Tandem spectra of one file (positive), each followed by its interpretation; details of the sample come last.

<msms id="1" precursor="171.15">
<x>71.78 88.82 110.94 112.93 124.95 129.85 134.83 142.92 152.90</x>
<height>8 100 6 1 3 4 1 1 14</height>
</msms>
Tentative composition C9H19N2O+. This spectrum alone may not be enough to confirm it. Eluted at 1088 s. Energy setting: 35.

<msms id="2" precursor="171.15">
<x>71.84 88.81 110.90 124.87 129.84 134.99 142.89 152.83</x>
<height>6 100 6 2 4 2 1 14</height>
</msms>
Tentative composition C9H19N2O+. This spectrum alone may not be enough to confirm it. Eluted at 1090 s. Energy setting: 35.

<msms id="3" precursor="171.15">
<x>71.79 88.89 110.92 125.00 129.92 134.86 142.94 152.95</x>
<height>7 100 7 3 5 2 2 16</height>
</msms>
Tentative composition C9H19N2O+. This spectrum alone may not be enough to confirm it. Eluted at 1092 s. Energy setting: 35.

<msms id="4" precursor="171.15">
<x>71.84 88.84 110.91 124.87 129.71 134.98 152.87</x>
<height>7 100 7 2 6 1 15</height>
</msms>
Tentative composition C9H19N2O+. This spectrum alone may not be enough to confirm it. Eluted at 1093 s. Energy setting: 35.

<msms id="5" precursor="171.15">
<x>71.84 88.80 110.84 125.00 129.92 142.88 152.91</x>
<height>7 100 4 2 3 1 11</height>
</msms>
Tentative composition C9H19N2O+. This spectrum alone may not be enough to confirm it. Eluted at 1095 s. Energy setting: 35.

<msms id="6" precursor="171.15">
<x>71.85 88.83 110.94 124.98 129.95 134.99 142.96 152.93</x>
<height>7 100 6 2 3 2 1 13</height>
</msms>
Tentative composition C9H19N2O+. This spectrum alone may not be enough to confirm it. Eluted at 1101 s. Energy setting: 35.

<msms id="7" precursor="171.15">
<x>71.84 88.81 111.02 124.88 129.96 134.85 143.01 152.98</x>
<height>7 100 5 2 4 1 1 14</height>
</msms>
Tentative composition C9H19N2O+. This spectrum alone may not be enough to confirm it. Eluted at 1103 s. Energy setting: 35.

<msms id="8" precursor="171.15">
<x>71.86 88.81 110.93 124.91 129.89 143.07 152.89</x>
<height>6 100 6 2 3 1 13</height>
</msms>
Tentative composition C9H19N2O+. This spectrum alone may not be enough to confirm it. Eluted at 1105 s. Energy setting: 35.

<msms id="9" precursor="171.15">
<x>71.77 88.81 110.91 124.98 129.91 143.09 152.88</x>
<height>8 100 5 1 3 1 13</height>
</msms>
Tentative composition C9H19N2O+. This spectrum alone may not be enough to confirm it. Eluted at 1107 s. Energy setting: 35.

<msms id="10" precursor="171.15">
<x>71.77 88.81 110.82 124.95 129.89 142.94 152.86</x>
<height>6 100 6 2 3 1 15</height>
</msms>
Tentative composition C9H19N2O+. This spectrum alone may not be enough to confirm it. Eluted at 1109 s. Energy setting: 35.

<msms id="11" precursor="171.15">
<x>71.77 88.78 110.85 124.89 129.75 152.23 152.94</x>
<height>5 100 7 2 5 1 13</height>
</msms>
Tentative composition C9H19N2O+. This spectrum alone may not be enough to confirm it. Eluted at 1110 s. Energy setting: 35.

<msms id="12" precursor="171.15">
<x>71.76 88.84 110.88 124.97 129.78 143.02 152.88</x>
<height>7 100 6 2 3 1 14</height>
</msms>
Tentative composition C9H19N2O+. This spectrum alone may not be enough to confirm it. Eluted at 1112 s. Energy setting: 35.

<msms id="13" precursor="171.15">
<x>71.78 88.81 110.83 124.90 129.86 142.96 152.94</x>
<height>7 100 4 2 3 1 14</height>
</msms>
Tentative composition C9H19N2O+. This spectrum alone may not be enough to confirm it. Eluted at 1114 s. Energy setting: 35.

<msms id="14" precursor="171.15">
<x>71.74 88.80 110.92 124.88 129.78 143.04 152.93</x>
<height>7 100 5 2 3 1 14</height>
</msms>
Tentative composition C9H19N2O+. This spectrum alone may not be enough to confirm it. Eluted at 1116 s. Energy setting: 35.

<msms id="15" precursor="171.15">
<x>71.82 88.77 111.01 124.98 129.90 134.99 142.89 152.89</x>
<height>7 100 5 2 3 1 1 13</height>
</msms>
Tentative composition C9H19N2O+. This spectrum alone may not be enough to confirm it. Eluted at 1118 s. Energy setting: 35.

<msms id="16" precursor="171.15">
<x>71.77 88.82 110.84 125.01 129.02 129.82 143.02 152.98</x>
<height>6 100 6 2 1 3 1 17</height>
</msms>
Tentative composition C9H19N2O+. This spectrum alone may not be enough to confirm it. Eluted at 1120 s. Energy setting: 35.

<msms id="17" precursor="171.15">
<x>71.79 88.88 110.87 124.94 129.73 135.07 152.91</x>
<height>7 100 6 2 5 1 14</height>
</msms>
Tentative composition C9H19N2O+. This spectrum alone may not be enough to confirm it. Eluted at 1124 s. Energy setting: 35.

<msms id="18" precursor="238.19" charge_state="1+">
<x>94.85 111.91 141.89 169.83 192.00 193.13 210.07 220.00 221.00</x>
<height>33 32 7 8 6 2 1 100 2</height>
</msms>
Tentative composition C13H24N3O+. This spectrum alone may not be enough to confirm it. Eluted at 1125 s. Energy setting: 35.

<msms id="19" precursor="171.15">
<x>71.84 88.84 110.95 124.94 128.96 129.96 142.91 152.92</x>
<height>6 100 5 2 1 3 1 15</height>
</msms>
Tentative composition C9H19N2O+. This spectrum alone may not be enough to confirm it. Eluted at 1126 s. Energy setting: 35.

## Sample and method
Study organism: Solanum lycopersicum
Acquired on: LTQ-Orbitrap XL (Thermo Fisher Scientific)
Sample: organism: Solanum lycopersicum; isolate: KTP001; tissue: fruit; dev stage: stage 3 fruit
Study: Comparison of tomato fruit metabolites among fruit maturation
